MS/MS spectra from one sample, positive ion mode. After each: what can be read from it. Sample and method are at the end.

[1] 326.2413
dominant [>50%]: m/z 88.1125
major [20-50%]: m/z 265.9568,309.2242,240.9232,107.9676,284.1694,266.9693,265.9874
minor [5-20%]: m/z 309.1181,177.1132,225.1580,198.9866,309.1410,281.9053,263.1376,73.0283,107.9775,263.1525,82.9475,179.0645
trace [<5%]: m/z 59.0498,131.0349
Low-mass fragments fit 88.1125 C5H14N+, 73.0283 C3H5O2+. RT = 1013 s

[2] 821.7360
dominant [>50%]: m/z 821.7351
minor [5-20%]: m/z 548.4744,576.5023,522.4553,521.4547,524.4719,744.6273,550.4902,604.5383,547.4764
trace [<5%]: m/z 575.5001,523.4735,578.5139,547.4531,761.4144,549.4835,429.2304,739.5668,575.4880,524.4946,430.2462,603.5421
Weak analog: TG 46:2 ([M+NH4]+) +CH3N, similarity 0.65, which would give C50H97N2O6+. RT = 1019 s

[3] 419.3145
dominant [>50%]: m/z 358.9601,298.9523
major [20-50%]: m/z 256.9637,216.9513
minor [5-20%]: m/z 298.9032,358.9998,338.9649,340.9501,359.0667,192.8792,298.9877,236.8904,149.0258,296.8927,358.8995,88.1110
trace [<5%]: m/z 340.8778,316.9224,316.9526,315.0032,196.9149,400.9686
Tentative composition C26H43O4+. The call may need more than this one scan. Much of the strong signal is not assigned to this ion. RT = 1088 s

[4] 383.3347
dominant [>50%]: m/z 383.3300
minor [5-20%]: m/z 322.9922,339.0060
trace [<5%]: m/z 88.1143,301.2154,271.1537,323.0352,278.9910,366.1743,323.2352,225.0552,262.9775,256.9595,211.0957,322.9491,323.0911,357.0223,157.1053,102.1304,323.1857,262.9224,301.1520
Unassigned. RT = 1007 s

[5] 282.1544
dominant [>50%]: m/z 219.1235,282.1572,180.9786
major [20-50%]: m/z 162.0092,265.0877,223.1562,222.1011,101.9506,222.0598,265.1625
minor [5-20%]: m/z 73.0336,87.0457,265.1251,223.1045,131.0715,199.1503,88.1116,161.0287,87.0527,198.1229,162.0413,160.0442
Low-mass fragments fit 88.1116 C5H14N+. RT = 1173 s

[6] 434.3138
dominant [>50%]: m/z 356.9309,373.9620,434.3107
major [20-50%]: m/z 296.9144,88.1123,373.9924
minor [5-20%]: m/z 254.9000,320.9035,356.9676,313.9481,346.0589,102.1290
Low-mass fragments fit 102.1290 C6H16N+, 88.1123 C5H14N+. RT = 1052 s

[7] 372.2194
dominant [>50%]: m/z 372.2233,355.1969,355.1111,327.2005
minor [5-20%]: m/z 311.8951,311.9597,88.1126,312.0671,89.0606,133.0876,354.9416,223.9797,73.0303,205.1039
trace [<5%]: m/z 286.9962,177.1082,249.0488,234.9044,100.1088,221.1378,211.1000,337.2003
Neutral losses: CH3NO to 327.2005. Low-mass fragments fit 89.0606 C4H9O2+, 88.1126 C5H14N+. RT = 1016 s

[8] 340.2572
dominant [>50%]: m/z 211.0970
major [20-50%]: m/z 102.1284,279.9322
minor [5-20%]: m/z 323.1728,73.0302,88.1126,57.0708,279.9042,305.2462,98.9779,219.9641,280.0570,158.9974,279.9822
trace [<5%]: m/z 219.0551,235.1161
Low-mass fragments fit 102.1284 C6H16N+, 88.1126 C5H14N+, 57.0708 C4H9+. RT = 948 s

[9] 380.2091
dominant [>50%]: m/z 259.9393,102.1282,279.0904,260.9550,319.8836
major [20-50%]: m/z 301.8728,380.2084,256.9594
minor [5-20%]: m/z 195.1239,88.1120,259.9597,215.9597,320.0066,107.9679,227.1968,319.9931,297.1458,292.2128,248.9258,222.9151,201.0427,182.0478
Low-mass fragments fit 102.1282 C6H16N+, 88.1120 C5H14N+. RT = 1055 s

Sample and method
Study design: Study of how chronic exercise training and an acute exercise session affect metabolic risk factors and adipose tissue in overweight adults. Adipose tissue was sampled before and one hour after a 1 h exercise session. Pooled plasma, lipid standards and experiment pools serve as controls.
Method: QTOF positive mode
Run type: pooled QC
Data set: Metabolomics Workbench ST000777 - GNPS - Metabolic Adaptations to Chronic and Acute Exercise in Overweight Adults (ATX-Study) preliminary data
Keywords: Metabolomics Workbench, ST000777, MS analysis
